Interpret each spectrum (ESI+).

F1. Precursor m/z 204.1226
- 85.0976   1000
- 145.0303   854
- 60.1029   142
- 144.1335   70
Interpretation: Ion formula probably C9H18NO4+. This scan alone may not settle the call. Some main peaks are unassigned, so the spectrum may be mixed. tR 2.7 min.

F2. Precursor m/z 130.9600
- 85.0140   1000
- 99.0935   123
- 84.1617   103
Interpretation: Reads as inorganic or metal-containing ion. This scan alone may not settle the call. (p = 0.78). tR 1.7 min.

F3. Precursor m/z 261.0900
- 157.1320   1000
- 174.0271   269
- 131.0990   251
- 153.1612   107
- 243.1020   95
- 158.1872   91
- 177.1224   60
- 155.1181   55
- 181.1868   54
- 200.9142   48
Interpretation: [M+Na]+ of C8H18N2O4S, probably 4-(2-Hydroxyethyl)-1-piperazineethanesulfonic acid, O=S(=O)(O)CCN1CCN(CCO)CC1. Likely class: Diazinanes. This scan alone may not settle the call. (p = 0.84). tR 1.9 min.
Annotated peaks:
  177.1224 C7H17N2O3+ (loss of CHNaOS)
  157.1320 C8H17N2O+ (*CCN1CCN(CCO)CC1)
  155.1181 C8H15N2O+
Structure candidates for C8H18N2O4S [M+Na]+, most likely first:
  4-(2-Hydroxyethyl)-1-piperazineethanesulfonic acid, O=S(=O)(O)CCN1CCN(CCO)CC1: 0.84
  not listed: 0.16

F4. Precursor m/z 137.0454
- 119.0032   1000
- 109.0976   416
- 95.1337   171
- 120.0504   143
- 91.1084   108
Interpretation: Ion formula probably C5H5N4O+. This scan alone may not settle the call. Some main peaks are unassigned, so the spectrum may be mixed. tR 3.7 min.

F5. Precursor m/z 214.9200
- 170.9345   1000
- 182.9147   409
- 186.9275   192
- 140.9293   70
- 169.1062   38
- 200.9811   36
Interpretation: Reads as inorganic or metal-containing ion. (p = 0.80). tR 1.6 min.

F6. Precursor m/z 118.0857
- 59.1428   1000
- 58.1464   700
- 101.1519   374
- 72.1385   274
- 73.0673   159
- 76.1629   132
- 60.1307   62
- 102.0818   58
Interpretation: Ion formula probably C5H12NO2+. Some main peaks are unassigned, so the spectrum may be mixed. tR 1.9 min.

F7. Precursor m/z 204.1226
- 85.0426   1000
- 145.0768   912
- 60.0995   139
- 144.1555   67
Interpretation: Ion formula probably C9H18NO4+. This scan alone may not settle the call. Some main peaks are unassigned, so the spectrum may be mixed. tR 2.7 min.

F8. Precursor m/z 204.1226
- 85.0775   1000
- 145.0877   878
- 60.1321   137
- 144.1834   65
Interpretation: Ion formula probably C9H18NO4+. This scan alone may not settle the call. Some main peaks are unassigned, so the spectrum may be mixed. tR 2.7 min.

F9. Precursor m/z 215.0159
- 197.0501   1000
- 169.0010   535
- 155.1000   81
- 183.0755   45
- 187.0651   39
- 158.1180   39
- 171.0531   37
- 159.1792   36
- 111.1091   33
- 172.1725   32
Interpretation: Ion formula C6H8NaO7+; adduct and structure open. This scan alone may not settle the call. Some main peaks are unassigned, so the spectrum may be mixed. tR 3.6 min.

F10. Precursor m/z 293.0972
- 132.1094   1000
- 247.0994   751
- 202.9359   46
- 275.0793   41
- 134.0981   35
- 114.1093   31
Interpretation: Ion formula probably C10H17N2O8+. This ion alone may not settle the call. tR 3.6 min.

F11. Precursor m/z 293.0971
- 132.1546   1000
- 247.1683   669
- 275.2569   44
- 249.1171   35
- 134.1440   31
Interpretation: Ion formula probably C10H17N2O8+. This ion alone may not settle the call. Some main peaks are unassigned, so the spectrum may be mixed. tR 4.1 min.

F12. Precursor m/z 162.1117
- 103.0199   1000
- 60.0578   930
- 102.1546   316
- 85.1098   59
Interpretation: Ion formula probably C7H16NO3+. This scan alone may not settle the call. Some main peaks are unassigned, so the spectrum may be mixed. tR 1.9 min.

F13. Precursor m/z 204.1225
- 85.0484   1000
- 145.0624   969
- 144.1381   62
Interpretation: Ion formula probably C9H18NO4+. This scan alone may not settle the call. tR 2.8 min.

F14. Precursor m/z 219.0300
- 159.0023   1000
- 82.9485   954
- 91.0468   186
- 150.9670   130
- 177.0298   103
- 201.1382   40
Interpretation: Reads as inorganic or metal-containing ion. This scan alone may not settle the call. (p = 0.78). tR 1.8 min.

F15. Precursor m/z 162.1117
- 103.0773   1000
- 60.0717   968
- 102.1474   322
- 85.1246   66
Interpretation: Ion formula probably C7H16NO3+. This scan alone may not settle the call. Some main peaks are unassigned, so the spectrum may be mixed. tR 1.9 min.

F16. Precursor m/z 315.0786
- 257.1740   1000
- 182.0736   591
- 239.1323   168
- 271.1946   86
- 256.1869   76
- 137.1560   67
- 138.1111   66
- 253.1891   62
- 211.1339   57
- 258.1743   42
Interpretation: Ion formula probably C10H16N2NaO8+. This scan alone may not settle the call. Some main peaks are unassigned, so the spectrum may be mixed. tR 2.1 min.

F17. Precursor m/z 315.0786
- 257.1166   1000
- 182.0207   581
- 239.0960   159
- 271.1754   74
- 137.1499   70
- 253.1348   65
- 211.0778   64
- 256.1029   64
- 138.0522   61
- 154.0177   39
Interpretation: Ion formula probably C10H16N2NaO8+. This scan alone may not settle the call. Some main peaks are unassigned, so the spectrum may be mixed. tR 2.4 min.

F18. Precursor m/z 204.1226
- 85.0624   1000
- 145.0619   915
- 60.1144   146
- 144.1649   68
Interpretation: Ion formula probably C9H18NO4+. This scan alone may not settle the call. Some main peaks are unassigned, so the spectrum may be mixed. tR 2.6 min.

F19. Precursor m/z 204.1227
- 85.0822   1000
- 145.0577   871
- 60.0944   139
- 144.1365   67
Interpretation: Ion formula probably C9H18NO4+. This scan alone may not settle the call. Some main peaks are unassigned, so the spectrum may be mixed. tR 2.6 min.

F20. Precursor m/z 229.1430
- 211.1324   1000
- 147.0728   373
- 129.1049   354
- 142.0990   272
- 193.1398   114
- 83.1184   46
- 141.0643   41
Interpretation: Ion C12H21O4+, likely [M+H]+ of C12H20O4; structure open. (p = 0.77). tR 3.0 min.
Annotated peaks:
  211.1324 C12H19O3+ (loss of H2O)

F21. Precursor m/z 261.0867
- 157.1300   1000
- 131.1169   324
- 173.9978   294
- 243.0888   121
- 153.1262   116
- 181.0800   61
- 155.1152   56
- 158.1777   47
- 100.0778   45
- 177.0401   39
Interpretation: Ion formula C8H18N2NaO4S+; adduct and structure open. This scan alone may not settle the call. tR 1.9 min.

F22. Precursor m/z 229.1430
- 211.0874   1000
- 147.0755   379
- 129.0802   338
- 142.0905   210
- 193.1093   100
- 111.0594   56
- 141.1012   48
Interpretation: Ion formula C12H21O4+; adduct and structure open. This scan alone may not settle the call. Some main peaks are unassigned, so the spectrum may be mixed. tR 3.7 min.

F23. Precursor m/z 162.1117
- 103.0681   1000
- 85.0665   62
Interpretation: Ion formula probably C7H16NO3+. This scan alone may not settle the call. Some main peaks are unassigned, so the spectrum may be mixed. tR 1.9 min.

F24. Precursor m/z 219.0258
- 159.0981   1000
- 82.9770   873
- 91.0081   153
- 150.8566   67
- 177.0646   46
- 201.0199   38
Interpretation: Reads as inorganic or metal-containing ion. This scan alone may not settle the call. (p = 0.76). tR 1.8 min.

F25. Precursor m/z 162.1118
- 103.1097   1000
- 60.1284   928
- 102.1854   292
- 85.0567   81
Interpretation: Ion formula probably C7H16NO3+. This scan alone may not settle the call. Some main peaks are unassigned, so the spectrum may be mixed. tR 1.9 min.

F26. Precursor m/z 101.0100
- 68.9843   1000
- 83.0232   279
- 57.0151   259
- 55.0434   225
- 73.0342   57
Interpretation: Reads as inorganic or metal-containing ion. This scan alone may not settle the call. (p = 0.78). tR 1.5 min.

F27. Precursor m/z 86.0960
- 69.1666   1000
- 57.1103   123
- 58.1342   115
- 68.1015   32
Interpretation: Ion formula probably C5H12N+. This scan alone may not settle the call. Some main peaks are unassigned, so the spectrum may be mixed. tR 4.6 min.

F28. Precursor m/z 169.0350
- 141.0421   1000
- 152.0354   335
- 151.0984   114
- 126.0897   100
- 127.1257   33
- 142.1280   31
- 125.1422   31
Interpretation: [M+H]+ of C5H4N4O3, probably Uric acid, O=c1[nH]c(=O)c2[nH]c(O)nc2[nH]1. This scan alone may not settle the call. (p = 0.73). tR 3.0 min.
Annotated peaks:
  141.0421 C4H5N4O2+ (loss of CO)
Structure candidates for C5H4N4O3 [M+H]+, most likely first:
  Uric acid, O=c1[nH]c(=O)c2[nH]c(O)nc2[nH]1: 0.73
  not listed: 0.27

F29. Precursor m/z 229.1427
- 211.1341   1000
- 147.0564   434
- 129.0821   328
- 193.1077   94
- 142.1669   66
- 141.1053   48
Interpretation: Ion C12H21O4+, likely [M+H]+ of C12H20O4; structure open. (p = 0.72). tR 4.5 min.
Annotated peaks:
  211.1341 C12H19O3+ (loss of H2O)

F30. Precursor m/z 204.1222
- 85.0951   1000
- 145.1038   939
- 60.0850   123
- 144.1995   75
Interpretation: Ion formula C9H18NO4+; adduct and structure open. This scan alone may not settle the call. Some main peaks are unassigned, so the spectrum may be mixed. tR 2.0 min.

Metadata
Sample origin: Homo sapiens
Mass spectrometer: LTQ Orbitrap Velos (Thermo Scientific)
Preparation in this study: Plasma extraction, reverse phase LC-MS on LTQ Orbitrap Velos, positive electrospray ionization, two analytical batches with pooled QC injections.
Sample: material: maternal plasma
Project: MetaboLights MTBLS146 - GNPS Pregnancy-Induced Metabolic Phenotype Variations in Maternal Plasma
